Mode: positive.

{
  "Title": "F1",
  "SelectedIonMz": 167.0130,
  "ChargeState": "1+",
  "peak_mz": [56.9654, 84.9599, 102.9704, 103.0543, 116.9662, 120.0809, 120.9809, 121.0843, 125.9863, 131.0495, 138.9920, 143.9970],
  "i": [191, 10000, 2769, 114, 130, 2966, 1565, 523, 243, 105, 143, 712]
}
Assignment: Reads as calcium adduct ion (CaC5H7N2O2+). Confidence 0.86. It comes off at 118 s.

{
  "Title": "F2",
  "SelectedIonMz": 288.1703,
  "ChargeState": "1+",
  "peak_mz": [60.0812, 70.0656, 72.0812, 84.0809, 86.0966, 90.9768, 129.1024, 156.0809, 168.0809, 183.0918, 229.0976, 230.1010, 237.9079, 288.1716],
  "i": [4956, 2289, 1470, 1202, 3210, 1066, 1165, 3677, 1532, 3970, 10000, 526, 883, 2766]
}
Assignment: Ion formula probably C16H22N3O2+. Confidence 0.59. It comes off at 121 s.
Peak assignments: m/z 60.0812 C3H10N+; m/z 70.0656 C4H8N+; m/z 72.0812 C4H10N+; m/z 84.0809 C5H10N+; m/z 86.0966 C5H12N+; m/z 129.1024 C6H13N2O+; m/z 156.0809 C11H10N+; m/z 168.0809 C12H10N+; m/z 183.0918 C12H11N2+; m/z 229.0976 C13H13N2O2+ (loss of C3H9N); m/z 288.1716 C16H22N3O2+ (precursor)
Structure candidates for C16H22N3O2 [M]+, most likely first: C[N+](C)(C)CC1NC(C(=O)O)Cc2c1[nH]c1ccccc21 (in silico), p=20%; not listed, p=80%

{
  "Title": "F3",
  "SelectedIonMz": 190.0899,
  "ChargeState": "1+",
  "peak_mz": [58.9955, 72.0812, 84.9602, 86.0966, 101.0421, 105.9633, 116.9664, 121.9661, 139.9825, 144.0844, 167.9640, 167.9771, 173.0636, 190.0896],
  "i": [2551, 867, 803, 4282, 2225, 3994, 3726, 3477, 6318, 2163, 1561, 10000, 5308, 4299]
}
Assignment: Ion C8H16NO2S+, likely [M+H]+ of C8H15NO2S; structure open. Much of the strong signal is not assigned to this ion. It comes off at 121 s.

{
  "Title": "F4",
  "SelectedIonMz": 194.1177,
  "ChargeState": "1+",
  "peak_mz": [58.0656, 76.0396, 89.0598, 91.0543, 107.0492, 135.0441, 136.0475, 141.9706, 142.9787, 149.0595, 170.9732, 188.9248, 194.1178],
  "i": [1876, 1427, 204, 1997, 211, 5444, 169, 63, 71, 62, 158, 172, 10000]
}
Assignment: Tentatively (4-carboxyphenyl)methyl-trimethylazanium, C[N+](C)(C)Cc1ccc(C(=O)O)cc1 (C11H16NO2, [M]+). Confidence 0.54. It comes off at 118 s.
Peak assignments: m/z 58.0656 C3H8N+; m/z 76.0396 C2H6NO2+; m/z 91.0543 C7H7+; m/z 135.0441 C8H7O2+ (loss of C3H9N); m/z 194.1178 C11H16NO2+ (precursor)
Structure candidates for C11H16NO2 [M]+, most likely first: (4-carboxyphenyl)methyl-trimethylazanium, C[N+](C)(C)Cc1ccc(C(=O)O)cc1, p=54%; (3-carboxyphenyl)methyl-trimethylazanium, C[N+](C)(C)Cc1cccc(C(=O)O)c1, p=6%; not listed, p=40%

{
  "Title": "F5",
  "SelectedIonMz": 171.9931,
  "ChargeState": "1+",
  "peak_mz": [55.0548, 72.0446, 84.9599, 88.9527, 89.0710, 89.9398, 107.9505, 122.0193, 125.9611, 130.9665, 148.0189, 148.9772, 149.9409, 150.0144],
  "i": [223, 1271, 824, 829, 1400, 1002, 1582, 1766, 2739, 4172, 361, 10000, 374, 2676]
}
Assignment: Reads as inorganic or metal-containing ion. Confidence 0.80. It comes off at 119 s.

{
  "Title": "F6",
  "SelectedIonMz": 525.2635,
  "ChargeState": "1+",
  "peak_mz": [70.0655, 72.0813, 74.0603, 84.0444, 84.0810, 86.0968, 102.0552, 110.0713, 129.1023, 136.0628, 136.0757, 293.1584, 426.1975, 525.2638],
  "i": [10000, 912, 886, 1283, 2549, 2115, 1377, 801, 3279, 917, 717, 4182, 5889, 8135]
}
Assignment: Ion C21H38N6NaO8+, likely [M+Na]+ of C21H38N6O8; structure open. Class: Carboxylic acids and derivatives. This scan alone may not settle the call. Confidence 0.89. It comes off at 120 s.
Peak assignments: m/z 70.0655 C4H8N+; m/z 72.0813 C4H10N+; m/z 74.0603 C3H8NO+; m/z 84.0444 C4H6NO+; m/z 84.0810 C5H10N+; m/z 86.0968 C5H12N+; m/z 102.0552 C4H8NO2+; m/z 110.0713 C5H8N3+; m/z 129.1023 C6H13N2O+; m/z 136.0628 C5H6N5+; m/z 136.0757 C8H10NO+; m/z 525.2638 C21H38N6NaO8+ (precursor)
Structure candidates for C21H38N6O8 [M+Na]+, most likely first: CC(NC(=O)C(N)CCC(N)=O)C(=O)NC(C(=O)NC(CO)C(=O)NC(C(=O)O)C(C)C)C(C)C (in silico), p=16%; not listed, p=84%

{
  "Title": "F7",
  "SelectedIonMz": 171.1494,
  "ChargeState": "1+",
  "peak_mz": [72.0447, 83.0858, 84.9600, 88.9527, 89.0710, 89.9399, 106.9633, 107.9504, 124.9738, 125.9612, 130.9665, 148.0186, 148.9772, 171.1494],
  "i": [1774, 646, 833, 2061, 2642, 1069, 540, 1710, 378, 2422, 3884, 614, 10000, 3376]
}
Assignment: Ion formula probably C9H19N2O+. Much of the strong signal is not assigned to this ion. It comes off at 121 s.

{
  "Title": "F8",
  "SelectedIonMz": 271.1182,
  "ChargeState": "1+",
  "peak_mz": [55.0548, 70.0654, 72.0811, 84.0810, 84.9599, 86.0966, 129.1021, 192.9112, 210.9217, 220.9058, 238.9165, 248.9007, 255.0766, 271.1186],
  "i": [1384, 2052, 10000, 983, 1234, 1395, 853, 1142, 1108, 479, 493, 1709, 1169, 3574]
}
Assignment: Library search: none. No confident formula. Small ions: 86.0966 C5H12N+, 84.0810 C5H10N+, 72.0811 C4H10N+, 70.0654 C4H8N+, 55.0548 C4H7+. It comes off at 120 s.
